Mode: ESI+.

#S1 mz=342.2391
86.0966   47 (C5H12N+)
105.0699   9 (C8H9+)
116.0707   51 (C5H10NO2+)
117.0743   4
121.0649   15 (C8H9O+)
130.0863   5 (C6H12NO2+)
145.0497   6 (C6H9O4+ (loss of C11H23N3))
147.0806   26 (C10H11O+ (loss of C7H21N3O3))
165.0912   100 (C10H13O2+ (loss of C7H19N3O2))
199.1806   24 (C11H23N2O+ (loss of C6H9NO3))
202.1075   10 (C9H16NO4+ (loss of C8H16N2))
227.1759   9 (C12H23N2O2+ (loss of C5H9NO2))
243.1500   7 (C15H19N2O+ (loss of C2H13NO3))
243.1739   4
-> [M+H]+ of C17H31N3O4; a weak lead is Ile-Ile-Pro, CCC(C)C(N)C(=O)NC(C(=O)N1CCCC1C(=O)O)C(C)CC or something close to it. It comes off at 127 s.

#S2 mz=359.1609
86.0966   34 (C5H12N+)
119.0492   9 (C8H7O+)
130.0864   10 (C6H12NO2+)
136.0758   100 (C8H10NO+)
137.0599   7 (C8H9O2+)
137.0792   9
177.0546   9 (C10H9O3+ (loss of C9H14N2O2))
178.0582   7
179.0708   19 (C10H11O3+ (loss of C9H12N2O2))
196.0969   33 (C10H14NO3+ (loss of C9H9NO2))
199.1805   8
215.1394   10
261.1266   11
330.1426   11
-> [M+H]+ of C19H22N2O5; a weak lead is COC(=O)C(Cc1ccc(O)cc1)NC(=O)C(N)Cc1ccc(O)cc1 or something close to it. Likely class: Carboxylic acids and derivatives. It comes off at 127 s.
Possible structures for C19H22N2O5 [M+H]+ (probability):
COC(=O)C(Cc1ccc(O)cc1)NC(=O)C(N)Cc1ccc(O)cc1 0.56
none of these 0.44

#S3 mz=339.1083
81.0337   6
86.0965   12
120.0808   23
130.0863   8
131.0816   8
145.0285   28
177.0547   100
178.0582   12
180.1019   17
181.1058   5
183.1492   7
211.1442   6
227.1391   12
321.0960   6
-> Neutral losses: C6H10O5 to 177.0547. Low-mass fragments fit 120.0808 C8H10N+, 86.0965 C5H12N+. Formula: undetermined. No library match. It comes off at 127 s.

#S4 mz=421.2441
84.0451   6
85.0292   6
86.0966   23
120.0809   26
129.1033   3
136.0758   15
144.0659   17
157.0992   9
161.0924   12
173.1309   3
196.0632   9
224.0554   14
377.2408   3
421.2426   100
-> Low-mass fragments fit 144.0659 C6H10NO3+, 129.1033 C6H13N2O+, 120.0809 C8H10N+, 86.0966 C5H12N+, 85.0292 C4H5O2+, 84.0451 C4H6NO+. Formula: undetermined. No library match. It comes off at 128 s.

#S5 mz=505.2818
84.0809   15 (C5H10N+)
153.1023   16 (C8H13N2O+)
165.0912   22 (C10H13O2+)
166.0500   27 (C8H8NO3+)
194.0449   36 (C9H8NO4+)
198.1602   11 (C10H20N3O+)
265.0858   76 (C17H13O3+)
266.0891   18
419.1971   16 (C25H27N2O4+ (loss of C4H10N2))
448.2244   14 (C26H30N3O4+ (loss of C3H7N))
450.2378   11 (C26H32N3O4+ (loss of C3H5N))
462.2386   42 (C27H32N3O4+ (loss of C2H5N))
463.2416   17
505.2813   100 (precursor)
-> Best ion formula, uncertain: C29H37N4O4+. It comes off at 128 s.

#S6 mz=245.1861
84.0809   6 (C5H10N+ (loss of C7H15NO3))
86.0966   100 (C5H12N+ (loss of C7H13NO3))
87.0998   7
105.0336   9 (C7H5O+ (loss of C5H20N2O2))
112.1121   11 (C7H14N+ (loss of C5H11NO3))
119.0493   8 (C8H7O+ (loss of C4H18N2O2))
129.1387   9 (C7H17N2+ (loss of C5H8O3))
132.1019   30 (C6H14NO2+ (loss of C6H11NO))
146.0363   10
155.1179   12 (C8H15N2O+ (loss of C4H10O2))
203.0940   8
210.1021   7
215.0389   6
245.1858   6 (precursor)
-> Ion C12H25N2O3+, likely [M+H]+ of C12H24N2O3; structure open. It comes off at 128 s.

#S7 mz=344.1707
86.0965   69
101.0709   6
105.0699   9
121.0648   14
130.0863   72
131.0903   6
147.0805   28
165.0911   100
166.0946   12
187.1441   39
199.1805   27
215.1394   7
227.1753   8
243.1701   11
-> Low-mass fragments fit 105.0699 C8H9+, 101.0709 C4H9N2O+, 86.0965 C5H12N+. Formula: undetermined. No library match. It comes off at 130 s.

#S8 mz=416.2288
81.0700   13 (C6H9+)
84.0809   11 (C5H10N+)
86.0965   57 (C5H12N+)
110.0713   18
123.1168   40 (C9H15+)
145.0497   11 (C6H9O4+)
159.0653   28 (C7H11O4+)
187.1441   17
202.1074   51 (C9H16NO4+)
203.1393   11
209.1402   10 (C12H19NO2+•)
216.1232   100 (C10H18NO4+)
217.1263   12
416.2296   50 (precursor)
-> Ion C20H34NO8+, likely [M+H]+ of C20H33NO8; structure open. A better scan would help confirm this. It comes off at 130 s.

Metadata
Source: Zea mays with Bacillus subtilis
Acquired on: Q-Exactive
Preparation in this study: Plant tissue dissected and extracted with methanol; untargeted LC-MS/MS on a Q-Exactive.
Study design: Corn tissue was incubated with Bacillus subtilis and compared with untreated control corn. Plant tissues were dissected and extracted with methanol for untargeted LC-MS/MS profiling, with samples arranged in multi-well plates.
Treatment: Bacillus subtilis inoculation
Material: corn plant tissue
Extract: methanol
Data set: Corn-Bacillus Interaction V
MassIVE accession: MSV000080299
